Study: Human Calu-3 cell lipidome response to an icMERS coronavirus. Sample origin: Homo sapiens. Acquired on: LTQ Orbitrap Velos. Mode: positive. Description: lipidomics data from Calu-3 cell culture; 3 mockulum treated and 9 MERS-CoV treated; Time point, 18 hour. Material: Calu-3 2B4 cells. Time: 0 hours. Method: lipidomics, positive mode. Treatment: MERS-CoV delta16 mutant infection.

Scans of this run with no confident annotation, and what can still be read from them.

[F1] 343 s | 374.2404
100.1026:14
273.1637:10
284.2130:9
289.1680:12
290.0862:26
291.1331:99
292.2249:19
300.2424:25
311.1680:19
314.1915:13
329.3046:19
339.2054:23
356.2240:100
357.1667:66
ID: Losses from the precursor: H2O + NH3 to 339.2054, C2H2O3 to 300.2424.

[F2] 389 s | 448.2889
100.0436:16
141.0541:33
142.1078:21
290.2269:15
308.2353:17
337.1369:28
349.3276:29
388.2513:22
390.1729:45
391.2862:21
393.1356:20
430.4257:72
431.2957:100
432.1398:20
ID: Small ions: 142.1078 C5H12N5+, 141.0541 C7H9O3+.

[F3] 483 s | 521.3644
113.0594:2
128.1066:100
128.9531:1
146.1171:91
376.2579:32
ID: Small ions: 146.1171 C7H16NO2+, 128.1066 C7H14NO+.

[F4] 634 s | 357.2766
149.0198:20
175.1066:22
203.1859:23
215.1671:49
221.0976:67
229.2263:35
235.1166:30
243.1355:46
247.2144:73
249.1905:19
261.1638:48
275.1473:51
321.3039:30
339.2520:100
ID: The ion is C24H37O2+. A better scan would help confirm this. Some main peaks are unassigned, so the spectrum may be mixed.

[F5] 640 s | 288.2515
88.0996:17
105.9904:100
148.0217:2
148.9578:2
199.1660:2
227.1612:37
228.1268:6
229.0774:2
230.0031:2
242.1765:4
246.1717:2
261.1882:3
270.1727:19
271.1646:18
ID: Tentative composition C16H34NO3+. Some main peaks are unassigned, so the spectrum may be mixed.

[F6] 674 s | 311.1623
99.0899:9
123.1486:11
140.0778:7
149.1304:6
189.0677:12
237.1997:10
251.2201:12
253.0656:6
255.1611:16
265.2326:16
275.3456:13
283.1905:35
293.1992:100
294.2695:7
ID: The ion is C20H23O3+. A better scan would help confirm this. Some main peaks are unassigned, so the spectrum may be mixed.

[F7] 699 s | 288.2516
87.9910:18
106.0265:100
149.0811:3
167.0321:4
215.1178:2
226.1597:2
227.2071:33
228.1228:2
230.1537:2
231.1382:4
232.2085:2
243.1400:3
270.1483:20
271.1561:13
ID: Tentative composition C16H34NO3+. Some main peaks are unassigned, so the spectrum may be mixed.

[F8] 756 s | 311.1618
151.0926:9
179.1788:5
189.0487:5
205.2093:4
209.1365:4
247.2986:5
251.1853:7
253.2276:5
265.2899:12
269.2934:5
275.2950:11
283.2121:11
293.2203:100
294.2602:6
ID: Tentative composition C20H23O3+. A better scan would help confirm this. Some main peaks are unassigned, so the spectrum may be mixed.

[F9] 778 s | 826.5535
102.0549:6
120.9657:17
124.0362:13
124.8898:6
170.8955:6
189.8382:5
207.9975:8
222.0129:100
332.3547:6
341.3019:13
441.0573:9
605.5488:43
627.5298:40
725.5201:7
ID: Tentative composition C43H82NNaO10P+. (p = 0.66).
Candidates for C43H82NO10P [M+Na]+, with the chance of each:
CCCCCCCCC=CCCCCCCCC(=O)OC(COC(=O)CCCCCCCCCCCCCCCCC)COP(=O)(O)OCCNCC(=O)O (7%)
PT(18:0/18:1(9Z)), CCCCCCCCC=CCCCCCCCC(=O)OC(COC(=O)CCCCCCCCCCCCCCCCC)COP(=O)(O)OC(C)C(N)C(=O)O (6%)
none of these (87%)
Peak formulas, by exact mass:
102.0549: C4H8NO2+
124.0362: C4H7NNaO2+
207.9975: C3H8NNaO6P+
222.0129: C4H10NNaO6P+

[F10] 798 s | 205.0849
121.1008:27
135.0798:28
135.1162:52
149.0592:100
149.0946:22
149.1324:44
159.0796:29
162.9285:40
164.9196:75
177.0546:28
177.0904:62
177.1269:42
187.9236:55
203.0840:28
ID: The ion is C12H13O3+. A better scan would help confirm this.

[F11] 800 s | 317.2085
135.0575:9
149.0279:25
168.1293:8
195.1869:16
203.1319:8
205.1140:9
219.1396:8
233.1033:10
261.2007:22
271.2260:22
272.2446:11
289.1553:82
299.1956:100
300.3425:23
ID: Tentative composition C20H29O3+. Some main peaks are unassigned, so the spectrum may be mixed.

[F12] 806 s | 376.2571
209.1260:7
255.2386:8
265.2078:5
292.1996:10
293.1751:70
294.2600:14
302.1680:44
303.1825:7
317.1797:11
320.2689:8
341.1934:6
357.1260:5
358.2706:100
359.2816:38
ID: Tentative composition C21H34N3O3+. A better scan would help confirm this.

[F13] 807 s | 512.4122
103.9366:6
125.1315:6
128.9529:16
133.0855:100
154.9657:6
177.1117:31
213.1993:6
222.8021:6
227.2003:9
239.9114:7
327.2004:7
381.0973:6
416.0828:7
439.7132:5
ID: Ion C26H58NO8+, likely [M+NH4]+ of C26H54O8; structure open. (p = 0.72).
Candidates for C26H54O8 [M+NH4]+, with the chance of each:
Dodecylheptaglycol, CCCCCCCCCCCCOCCOCCOCCOCCOCCOCCOCCO (39%)
CCCCCCOCCOCCOCCOCCOCCOCCOCCOCCCCCC (4%)
CCCCCCCC(CCCC)OCCOCCOCCOCCOCCOCCOCCO (3%)
none of these (54%)
Peak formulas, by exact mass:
125.1315: C9H17+
133.0855: C6H13O3+
177.1117: C8H17O4+
227.2003: C14H27O2+
327.2004: C14H31O8+

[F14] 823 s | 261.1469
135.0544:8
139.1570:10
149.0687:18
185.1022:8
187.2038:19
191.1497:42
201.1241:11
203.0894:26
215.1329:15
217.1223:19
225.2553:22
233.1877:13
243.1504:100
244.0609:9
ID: The ion is C16H21O3+. A better scan would help confirm this. Some main peaks are unassigned, so the spectrum may be mixed.

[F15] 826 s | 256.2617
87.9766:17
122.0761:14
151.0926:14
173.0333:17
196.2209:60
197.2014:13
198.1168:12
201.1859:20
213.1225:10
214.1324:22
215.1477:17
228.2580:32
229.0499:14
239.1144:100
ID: Tentative composition C16H34NO+. Some main peaks are unassigned, so the spectrum may be mixed.
